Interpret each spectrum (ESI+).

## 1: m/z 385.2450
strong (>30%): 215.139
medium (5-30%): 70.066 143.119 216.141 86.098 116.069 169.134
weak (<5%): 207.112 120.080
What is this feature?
Likely formula C18H32N4O5 ([M+H]+, ion C18H33N4O5+). A better scan would help confirm this. Estimated probability 0.93. Eluted at 193 s.
Candidates for C18H32N4O5 [M+H]+, with the chance of each: CC(C)CC(NC(=O)C1CCCN1C(=O)CNC(=O)C(N)C(C)C)C(=O)O (in silico): 4%; CCC(C)C(NC(=O)C1CCCN1C(=O)CNC(=O)C(N)C(C)C)C(=O)O (in silico): 3%; CCC(C)C(NC(=O)C1CCCN1C(=O)C(NC(=O)CN)C(C)C)C(=O)O (in silico): 3%; none of these: 90%

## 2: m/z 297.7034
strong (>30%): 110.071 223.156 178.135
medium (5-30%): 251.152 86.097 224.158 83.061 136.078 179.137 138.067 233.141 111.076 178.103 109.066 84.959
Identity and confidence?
By mass alone: 86.097 C5H12N+, 83.061 C4H7N2+. Eluted at 214 s.

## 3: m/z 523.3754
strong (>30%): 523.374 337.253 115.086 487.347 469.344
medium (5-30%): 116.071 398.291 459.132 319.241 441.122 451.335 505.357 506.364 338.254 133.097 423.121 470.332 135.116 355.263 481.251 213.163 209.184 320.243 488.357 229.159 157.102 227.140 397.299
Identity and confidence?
Fragment formulas: 469.344 C29H45N2O3+, 398.291 C22H40NO5+, 116.071 C5H10NO2+, 115.086 C5H11N2O+. Ion formula probably C29H51N2O6+. Eluted at 263 s.

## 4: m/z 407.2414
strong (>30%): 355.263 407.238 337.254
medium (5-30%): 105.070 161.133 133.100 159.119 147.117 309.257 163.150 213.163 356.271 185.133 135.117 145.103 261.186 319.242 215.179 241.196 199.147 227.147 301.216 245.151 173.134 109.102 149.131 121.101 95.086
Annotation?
By mass alone: 161.133 C12H17+, 147.117 C11H15+, 105.070 C8H9+. Eluted at 326 s.

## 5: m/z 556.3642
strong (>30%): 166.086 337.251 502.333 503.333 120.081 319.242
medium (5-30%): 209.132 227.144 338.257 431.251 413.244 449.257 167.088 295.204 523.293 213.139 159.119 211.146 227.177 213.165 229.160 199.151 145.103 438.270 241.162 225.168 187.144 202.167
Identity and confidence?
Ion formula C33H50NO6+; adduct and structure open. A better scan would help confirm this. Eluted at 342 s.

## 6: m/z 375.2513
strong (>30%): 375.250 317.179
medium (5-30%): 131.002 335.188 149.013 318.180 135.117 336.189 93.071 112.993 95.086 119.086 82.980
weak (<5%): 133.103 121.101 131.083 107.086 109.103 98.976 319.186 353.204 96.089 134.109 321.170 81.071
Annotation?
Ion formula C21H36NaO4+; adduct and structure open. This ion alone may not settle the call. Eluted at 439 s.

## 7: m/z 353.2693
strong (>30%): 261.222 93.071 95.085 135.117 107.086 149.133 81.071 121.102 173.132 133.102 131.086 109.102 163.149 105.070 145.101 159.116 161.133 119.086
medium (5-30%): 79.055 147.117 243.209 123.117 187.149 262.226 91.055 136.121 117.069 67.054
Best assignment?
Fragments: 261.222 C18H29O+, 135.117 C10H15+, 95.085 C7H11+, 93.071 C7H9+. A weak lead: MG 18:3, C21H36O4, [M+H]+. Estimated probability 0.57. Eluted at 439 s.

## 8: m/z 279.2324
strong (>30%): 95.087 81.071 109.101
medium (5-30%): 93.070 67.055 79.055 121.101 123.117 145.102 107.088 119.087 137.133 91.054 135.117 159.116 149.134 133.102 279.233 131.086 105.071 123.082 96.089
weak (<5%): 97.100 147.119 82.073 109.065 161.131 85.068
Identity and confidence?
Assigned ions: 109.101 C8H13+, 95.087 C7H11+, 81.071 C6H9+. Probably FA 18:3, C18H30O2, as [M+H]+. Estimated probability 0.81. Eluted at 465 s.

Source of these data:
Organism or sample type: Acinonyx jubatus
Instrument: maXis
Extract: 50% methanol
Material: feces
Method: C18 UHPLC, maXis Q-TOF, positive mode
Treatment: diet transition phase 1
Data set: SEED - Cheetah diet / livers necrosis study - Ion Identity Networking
Keywords: cheetah, liver, diet, food, fecal
MassIVE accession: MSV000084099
